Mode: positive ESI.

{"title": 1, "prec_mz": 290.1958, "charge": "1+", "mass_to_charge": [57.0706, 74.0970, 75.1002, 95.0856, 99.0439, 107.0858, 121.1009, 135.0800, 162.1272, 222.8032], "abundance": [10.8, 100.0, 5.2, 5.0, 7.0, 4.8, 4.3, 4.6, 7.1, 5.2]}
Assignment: Tentative composition C14H28NO5+. (p = 0.65). tR 123 s.
Peak assignments: 57.0706 C4H9+ | 74.0970 C4H12N+ | 95.0856 C7H11+ | 99.0439 C5H7O2+ | 107.0858 C8H11+ | 135.0800 C9H11O+ | 162.1272 C11H16N+

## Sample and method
Source given for the study: environmental samples
Acquired on: Q Exactive HF
Preparation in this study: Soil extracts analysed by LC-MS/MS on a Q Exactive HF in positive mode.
Setting: forest
Method: positive mode LC-MS/MS, Q Exactive HF
Material: forest soil
Project: Tuebingen Forest Soil Meta-Metabolome
